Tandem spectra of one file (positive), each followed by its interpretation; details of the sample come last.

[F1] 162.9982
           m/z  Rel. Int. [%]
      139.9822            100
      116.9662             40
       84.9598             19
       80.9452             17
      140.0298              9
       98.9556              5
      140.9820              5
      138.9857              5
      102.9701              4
Reads as inorganic or metal-containing ion. Retention time: 144 s.

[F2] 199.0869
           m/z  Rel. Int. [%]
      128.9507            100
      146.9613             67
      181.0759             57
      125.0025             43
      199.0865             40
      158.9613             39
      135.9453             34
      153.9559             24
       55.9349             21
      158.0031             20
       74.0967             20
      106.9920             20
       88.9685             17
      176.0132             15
Likely formula C12H10N2O ([M+H]+, ion C12H11N2O+). Much of the strong signal is not assigned to this ion. Retention time: 144 s.

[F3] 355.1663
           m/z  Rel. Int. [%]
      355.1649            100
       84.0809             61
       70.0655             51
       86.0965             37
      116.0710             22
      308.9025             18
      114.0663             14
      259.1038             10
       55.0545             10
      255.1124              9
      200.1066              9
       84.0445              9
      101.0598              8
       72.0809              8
Low-mass fragments fit 116.0710 C5H10NO2+, 86.0965 C5H12N+, 84.0809 C5H10N+, 84.0445 C4H6NO+, 72.0809 C4H10N+, 70.0655 C4H8N+, 55.0545 C4H7+. Commonly read as 86.0965 (leucine or isoleucine immonium), 84.0809 (lysine or pipecolate immonium), 70.0655 (proline immonium), though other structures fit. Retention time: 144 s.

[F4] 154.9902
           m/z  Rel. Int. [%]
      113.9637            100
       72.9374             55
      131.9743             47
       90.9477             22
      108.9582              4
Reads as inorganic or metal-containing ion. Retention time: 145 s.

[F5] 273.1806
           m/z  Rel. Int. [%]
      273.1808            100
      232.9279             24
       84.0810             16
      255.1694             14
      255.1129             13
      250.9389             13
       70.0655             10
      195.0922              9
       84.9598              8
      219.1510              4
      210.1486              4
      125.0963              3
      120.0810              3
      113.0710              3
Tentative composition C13H25N2O4+. A better scan would help confirm this. Retention time: 146 s.

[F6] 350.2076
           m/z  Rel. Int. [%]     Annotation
      120.0808            100      C8H10N+
       86.0965             64      C5H12N+
      233.1647             49 C14H21N2O+ loss of C4H7NO3
      114.0663             24     C4H8N3O+
       84.0809             24      C5H10N+
       70.0654             18       C4H8N+
      203.1391             12 C9H19N2O3+ loss of C9H9NO
      116.0707             11    C5H10NO2+
      350.2054             11    precursor
      261.1594              9 C15H21N2O2+ loss of C3H7NO2
       72.0811              5      C4H10N+
[M+H]+ of C18H27N3O4; a weak lead is Phe-Ile-Ala, CCC(C)C(NC(=O)C(N)Cc1ccccc1)C(=O)NC(C)C(=O)O or something close to it. Class: Polypeptides. Retention time: 148 s.
Chance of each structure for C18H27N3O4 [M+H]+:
- Phe-Ile-Ala, CCC(C)C(NC(=O)C(N)Cc1ccccc1)C(=O)NC(C)C(=O)O (0.06)
- Leu-Phe-Ala, CC(C)CC(N)C(=O)NC(Cc1ccccc1)C(=O)NC(C)C(=O)O (0.06)
- Ile-Phe-Ala, CCC(C)C(N)C(=O)NC(Cc1ccccc1)C(=O)NC(C)C(=O)O (0.04)
- Phe-Ala-Ile, CCC(C)C(NC(=O)C(C)NC(=O)C(N)Cc1ccccc1)C(=O)O (0.03)
- not listed (0.81)

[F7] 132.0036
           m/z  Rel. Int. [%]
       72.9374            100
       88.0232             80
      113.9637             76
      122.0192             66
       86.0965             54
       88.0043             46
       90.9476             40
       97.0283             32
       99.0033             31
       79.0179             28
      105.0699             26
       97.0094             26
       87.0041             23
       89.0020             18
No confident match or formula. Retention time: 149 s.

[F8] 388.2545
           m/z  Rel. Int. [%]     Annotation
       89.0597            100      C4H9O2+
      133.0860             63     C6H13O3+
      371.2275             18 C16H35O9+ loss of NH3
      177.1121             18     C8H17O4+
       84.0809              7
       86.0964              5
       70.0654              4
       87.0441              3
Likely Octaethylene glycol, OCCOCCOCCOCCOCCOCCOCCOCCO (C16H34O9, [M+NH4]+). Class: Organooxygen compounds. Retention time: 149 s.
Chance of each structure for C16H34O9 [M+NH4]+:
- Octaethylene glycol, OCCOCCOCCOCCOCCOCCOCCOCCO (0.90)
- not listed (0.10)

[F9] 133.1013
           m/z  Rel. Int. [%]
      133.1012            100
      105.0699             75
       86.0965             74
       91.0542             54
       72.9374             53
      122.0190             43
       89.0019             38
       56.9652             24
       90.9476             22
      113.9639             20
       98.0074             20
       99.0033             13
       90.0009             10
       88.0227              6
Precursor loses C2H4 to 105.0699, C3H6 to 91.0542. Low-mass fragments fit 105.0699 C8H9+, 91.0542 C7H7+. Commonly read as 91.0542 (benzyl or tropylium), though other structures fit. Retention time: 150 s.

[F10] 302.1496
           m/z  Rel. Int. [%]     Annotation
      159.0918            100 C10H11N2+ loss of C6H9NO3
       70.0655             62       C4H8N+
      285.1233             48 C16H17N2O3+ loss of NH3
      116.0708             30 C5H10NO2+ loss of C11H10N2O
       84.0810             26      C5H10N+
      170.0601             22 C11H8NO+ loss of C5H12N2O2
      132.0809             20 C9H10N+ loss of C7H10N2O3
      114.0551             18 C5H8NO2+ loss of C11H12N2O
      144.0805             16 C10H10N+ loss of C6H10N2O3
       86.0965             15      C5H12N+
      130.0651             15 C9H8N+ loss of C7H12N2O3
      302.1475             14    precursor
      144.1385             12
      144.1018             12 C7H14NO2+ loss of C9H6N2O
Likely trp-pro, NC(Cc1c[nH]c2ccccc12)C(=O)N1CCCC1C(=O)O or a close isomer (C16H19N3O3, [M+H]+). Class: Carboxylic acids and derivatives. Retention time: 150 s.
Chance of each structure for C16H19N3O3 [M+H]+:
- trp-pro, NC(Cc1c[nH]c2ccccc12)C(=O)N1CCCC1C(=O)O (0.76)
- not listed (0.24)

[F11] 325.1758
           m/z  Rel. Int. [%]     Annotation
      325.1767            100    precursor
      180.1018             71 C10H14NO2+ loss of C6H11NO3
      146.0924             43
      124.0757             25     C7H10NO+
       84.0808             23      C5H10N+
       70.0655             21       C4H8N+
      125.0792             20
      116.0709             15    C5H10NO2+
       72.0811             10      C4H10N+
       86.0967              7      C5H12N+
      225.1234              6 C11H17N2O3+ loss of C5H8O2
      101.0599              6      C5H9O2+
       80.0495              5       C5H6N+
      207.1132              5 C11H15N2O2+ loss of C5H10O3
Tentative composition C16H25N2O5+. A better scan would help confirm this. Retention time: 151 s.

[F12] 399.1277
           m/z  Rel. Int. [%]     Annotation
      399.1266            100    precursor
       70.0655             40       C4H8N+
      114.0663             30     C4H8N3O+
       84.0809             25      C5H10N+
       86.0966             25      C5H12N+
      116.0709             21    C5H10NO2+
       72.0811             20      C4H10N+
      120.0806             15      C8H10N+
      101.0598              7      C5H9O2+
      130.0865              7    C6H12NO2+
       57.0704              5        C4H9+
      110.0710              5      C5H8N3+
      102.0550              5     C4H8NO2+
      129.0546              5      C6H9O3+
Tentatively Riboflavin, Cc1cc2nc3c(=O)[nH]c(=O)nc-3n(CC(O)C(O)C(O)CO)c2cc1C (C17H20N4O6, [M+Na]+). Class: Pteridines and derivatives. Another ion of the same compound would help confirm this. Retention time: 151 s.

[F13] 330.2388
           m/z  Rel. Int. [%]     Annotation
       72.0811            100      C4H10N+
      171.1492             60 C9H19N2O+ loss of C7H13NO3
      199.1444             23 C10H19N2O2+ loss of C6H13NO2
       86.0966             13      C5H12N+
       70.0655             11       C4H8N+
       84.0807              9      C5H10N+
      116.0704              6    C5H10NO2+
      185.1645              5 C10H21N2O+ loss of C6H11NO3
      149.0594              5 C9H9O2+ loss of C7H23N3O2
      231.1714              4
Likely formula C16H31N3O4 ([M+H]+, ion C16H32N3O4+). Retention time: 152 s.
Chance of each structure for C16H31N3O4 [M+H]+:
- Val-Val-Leu, CC(C)CC(NC(=O)C(NC(=O)C(N)C(C)C)C(C)C)C(=O)O (0.29)
- Val-Val-Ile, CCC(C)C(NC(=O)C(NC(=O)C(N)C(C)C)C(C)C)C(=O)O (0.18)
- not listed (0.53)

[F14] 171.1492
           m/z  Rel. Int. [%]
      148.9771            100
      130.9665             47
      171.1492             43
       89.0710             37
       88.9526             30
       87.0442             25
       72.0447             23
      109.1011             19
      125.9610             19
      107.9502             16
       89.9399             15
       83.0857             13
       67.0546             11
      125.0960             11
Likely formula C9H18N2O ([M+H]+, ion C9H19N2O+). Much of the strong signal is not assigned to this ion. Retention time: 152 s.

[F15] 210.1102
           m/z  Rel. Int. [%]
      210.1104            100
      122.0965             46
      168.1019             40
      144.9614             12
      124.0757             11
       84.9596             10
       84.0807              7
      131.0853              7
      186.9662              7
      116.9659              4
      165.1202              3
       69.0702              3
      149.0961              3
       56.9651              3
Low-mass fragments fit 84.0807 C5H10N+, 69.0702 C5H9+. Commonly read as 84.0807 (lysine or pipecolate immonium), though other structures fit. Retention time: 153 s.

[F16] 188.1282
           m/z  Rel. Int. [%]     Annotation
      170.1176            100 C9H16NO2+ loss of H2O
      125.0962             33 C8H13O+ loss of CH5NO2
      107.0855             32 C8H11+ loss of CH7NO3
       97.1013             26 C7H13+ loss of C2H5NO3
      135.0804             25 C9H11O+ loss of 2 H2O + NH3
      142.1227             23 C8H16NO+ loss of CH2O2
      153.0908             17 C9H13O2+ loss of H2O + NH3
      124.1122             14 C8H14N+ loss of CH2O2 + H2O
       83.0855             12 C6H11+ loss of C3H7NO3
      152.1071              8 C9H14NO+ loss of 2 H2O
       55.0547              8 C4H7+ loss of C5H11NO3
       67.0545              6 C5H7+ loss of C4H11NO3
      171.1206              6
       93.0699              6 C7H9+ loss of C2H9NO3
Tentatively 9-amino-9-oxononanoic acid, NC(=O)CCCCCCCC(=O)O (C9H17NO3, [M+H]+). Class: Fatty Acyls. Retention time: 153 s.
Chance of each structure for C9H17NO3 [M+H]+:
- 9-amino-9-oxononanoic acid, NC(=O)CCCCCCCC(=O)O (0.52)
- 8-amino-7-oxononanoic acid, CC(N)C(=O)CCCCCC(=O)O (0.07)
- 8-amino-2-methyl-8-oxooctanoic acid, CC(CCCCCC(N)=O)C(=O)O (0.05)
- not listed (0.36)

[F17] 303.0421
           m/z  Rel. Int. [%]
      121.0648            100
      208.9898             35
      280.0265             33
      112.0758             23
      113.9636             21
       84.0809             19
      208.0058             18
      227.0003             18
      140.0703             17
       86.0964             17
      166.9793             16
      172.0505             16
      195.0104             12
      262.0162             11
Probably not a sample metabolite as such: iron adduct ion, FeC13H15N2O3+. Retention time: 155 s.

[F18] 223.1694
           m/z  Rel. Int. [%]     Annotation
       95.0855            100 C7H11+ loss of C7H12O2
       81.0700             48 C6H9+ loss of C8H14O2
      109.1012             37 C8H13+ loss of C6H10O2
      107.0855             33 C8H11+ loss of C6H12O2
      123.1168             29 C9H15+ loss of C5H8O2
      163.1482             27 C12H19+ loss of C2H4O2
      223.1693             25    precursor
      155.9748             13
      205.1587             12 C14H21O+ loss of H2O
      113.9637             12
      121.1013             11 C9H13+ loss of C5H10O2
      200.9726             11
      177.9564             10
      159.9693             10
Likely formula C14H22O2 ([M+H]+, ion C14H23O2+). Retention time: 156 s.

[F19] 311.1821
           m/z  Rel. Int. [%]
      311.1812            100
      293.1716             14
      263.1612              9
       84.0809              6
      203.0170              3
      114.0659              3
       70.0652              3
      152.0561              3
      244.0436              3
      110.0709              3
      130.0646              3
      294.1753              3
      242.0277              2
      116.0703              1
Candidate ion formulas, none certain: C13H23N6O3+ (70% of fragment height); C12H27N2O7+ (56% of fragment height). Top candidate: [M+H]+ of C13H22N6O3. Assuming C13H23N6O3+: fragment formulas: 293.1716 C13H21N6O2+, 263.1612 C12H19N6O+, 152.0561 C5H6N5O+, 130.0646 C9H8N+, 116.0703 C5H10NO2+, 114.0659 C4H8N3O+, 110.0709 C5H8N3+, 84.0809 C5H10N+, 70.0652 C4H8N+. Precursor loses H2O to 293.1716. Retention time: 156 s.

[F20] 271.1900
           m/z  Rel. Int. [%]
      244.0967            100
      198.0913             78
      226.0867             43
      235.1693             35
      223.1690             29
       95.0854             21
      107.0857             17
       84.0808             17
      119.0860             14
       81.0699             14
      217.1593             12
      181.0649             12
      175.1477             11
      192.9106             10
Precursor loses 2 H2O to 235.1693, 3 H2O to 217.1593. Low-mass fragments fit 107.0857 C8H11+, 95.0854 C7H11+, 84.0808 C5H10N+, 81.0699 C6H9+. Commonly read as 84.0808 (lysine or pipecolate immonium), though other structures fit. Retention time: 157 s.

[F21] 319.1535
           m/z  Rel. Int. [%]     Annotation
      149.0597            100 C9H9O2+ loss of C9H14O3
      173.0962             33 C12H13O+ loss of C6H10O4
      147.0804             17 C10H11O+ loss of C8H12O4
      191.1066             13 C12H15O2+ loss of C6H8O3
      255.1010             11 C16H15O3+ loss of C2H8O2
       84.0809              6
      145.0646              5 C10H9O+ loss of C8H14O4
      150.0633              5
      123.0439              4 C7H7O2+ loss of C11H16O3
      283.1333              4
      137.0596              3
Tentative composition C18H23O5+. Retention time: 157 s.

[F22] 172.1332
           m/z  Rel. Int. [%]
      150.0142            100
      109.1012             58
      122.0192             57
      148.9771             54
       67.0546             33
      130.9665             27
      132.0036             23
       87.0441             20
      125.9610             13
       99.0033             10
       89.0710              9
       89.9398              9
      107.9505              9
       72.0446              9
Likely formula C9H14O2 ([M+NH4]+, ion C9H18NO2+). Much of the strong signal is not assigned to this ion. Retention time: 157 s.

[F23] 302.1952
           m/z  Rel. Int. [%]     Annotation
      302.1961            100    precursor
      112.0757             45 C6H10NO+ loss of C9H18O4
      140.0706             40 C7H10NO2+ loss of C8H18O3
      143.1179             30
      266.1746             29 C15H24NO3+ loss of 2 H2O
       86.0965             17      C5H12N+
      184.1333             14 C10H18NO2+ loss of C5H10O3
      101.0597             13      C5H9O2+
      100.0757              9     C5H10NO+
       84.0808              8      C5H10N+
      171.1128              6
      166.1225              6 C10H16NO+ loss of C5H12O4
      238.1813              5 C14H24NO2+ loss of CH2O2 + H2O
       55.0547              5        C4H7+
Likely formula C15H27NO5 ([M+H]+, ion C15H28NO5+). A better scan would help confirm this. Retention time: 158 s.

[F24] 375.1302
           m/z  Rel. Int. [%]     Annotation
      243.0876            100 C12H11N4O2+ loss of C5H8O4
      375.1282             79    precursor
      118.0861             68    C5H12NO2+
       84.0809             47      C5H10N+
       86.0965             39      C5H12N+
       99.0914             29     C5H11N2+
      357.1197             29 C17H17N4O5+ loss of H2O
       97.0286             26      C5H5O2+
      130.0861             21    C6H12NO2+
       70.0655             20       C4H8N+
      324.2397             20
       73.0288             18      C3H5O2+
      116.0704             17    C5H10NO2+
      342.2516             16
Likely formula C17H18N4O6 ([M+H]+, ion C17H19N4O6+). A better scan would help confirm this. Retention time: 158 s.
Chance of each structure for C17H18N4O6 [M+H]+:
- Vitamin B2 aldehyde, Cc1cc2nc3c(=O)[nH]c(=O)nc-3n(CC(O)C(O)C(O)C=O)c2cc1C (0.27)
- Cc1cc2nc3c(=O)[nH]c(=O)nc-3n(CC3OC(O)C(O)C3O)c2cc1C (0.10)
- not listed (0.63)

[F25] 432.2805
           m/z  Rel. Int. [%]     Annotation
       89.0597            100      C4H9O2+
      133.0860             63     C6H13O3+
      177.1122             16     C8H17O4+
      415.2540             13 C18H39O10+ loss of NH3
       87.0440              6      C4H7O2+
       86.0964              3
Likely Nonaethylene glycol, OCCOCCOCCOCCOCCOCCOCCOCCOCCO (C18H38O10, [M+NH4]+). Class: Organooxygen compounds. Retention time: 159 s.
Chance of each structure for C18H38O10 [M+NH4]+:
- Nonaethylene glycol, OCCOCCOCCOCCOCCOCCOCCOCCOCCO (0.88)
- not listed (0.12)

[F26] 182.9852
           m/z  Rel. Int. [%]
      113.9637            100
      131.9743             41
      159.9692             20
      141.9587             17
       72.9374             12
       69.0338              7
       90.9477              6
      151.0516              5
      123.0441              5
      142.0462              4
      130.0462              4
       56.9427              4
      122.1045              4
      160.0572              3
Reads as inorganic or metal-containing ion. Retention time: 159 s.

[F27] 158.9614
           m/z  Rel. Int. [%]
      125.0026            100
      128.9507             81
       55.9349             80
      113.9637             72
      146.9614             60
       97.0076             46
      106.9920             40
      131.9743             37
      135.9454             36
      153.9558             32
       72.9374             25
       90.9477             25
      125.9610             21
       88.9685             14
Reads as inorganic or metal-containing ion. Retention time: 159 s.

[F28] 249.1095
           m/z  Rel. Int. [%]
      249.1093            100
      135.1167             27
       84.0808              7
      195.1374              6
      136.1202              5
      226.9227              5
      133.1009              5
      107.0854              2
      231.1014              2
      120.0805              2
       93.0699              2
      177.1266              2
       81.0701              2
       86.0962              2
Low-mass fragments fit 135.1167 C10H15+, 133.1009 C10H13+, 120.0805 C8H10N+, 107.0854 C8H11+, 93.0699 C7H9+, 86.0962 C5H12N+, 84.0808 C5H10N+, 81.0701 C6H9+. Commonly read as 84.0808 (lysine or pipecolate immonium), though other structures fit. Retention time: 162 s.

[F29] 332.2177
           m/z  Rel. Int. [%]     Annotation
      173.1285            100 C8H17N2O2+ loss of C7H13NO3
       86.0965             50      C5H12N+
      201.1233             26 C9H17N2O3+ loss of C6H13NO2
       84.0809             18      C5H10N+
      149.0599             17 C9H9O2+ loss of C6H21N3O3
       87.0555              9     C3H7N2O+
      132.1020              9    C6H14NO2+
      123.0440              8      C7H7O2+
       70.0655              7       C4H8N+
      182.0926              7 C8H12N3O2+ loss of C7H18O3
       60.0450              6      C2H6NO+
      116.0707              5    C5H10NO2+
Likely formula C15H29N3O5 ([M+H]+, ion C15H30N3O5+). Class: Carboxylic acids and derivatives. Retention time: 164 s.
Chance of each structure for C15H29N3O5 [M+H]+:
- Ser-Ile-Ile, CCC(C)C(NC(=O)C(NC(=O)C(N)CO)C(C)CC)C(=O)O (0.06)
- Ser-Leu-Leu, CC(C)CC(NC(=O)C(CC(C)C)NC(=O)C(N)CO)C(=O)O (0.05)
- Ser-Leu-Ile, CCC(C)C(NC(=O)C(CC(C)C)NC(=O)C(N)CO)C(=O)O (0.04)
- not listed (0.85)

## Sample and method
Species: Mus musculus
MS platform: Q Exactive
Preparation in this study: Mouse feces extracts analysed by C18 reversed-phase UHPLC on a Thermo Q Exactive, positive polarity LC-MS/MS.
Sample metadata: genotype: wild type; material: feces; medium: normal chow diet
Study: SEED - Fpr1
Keywords: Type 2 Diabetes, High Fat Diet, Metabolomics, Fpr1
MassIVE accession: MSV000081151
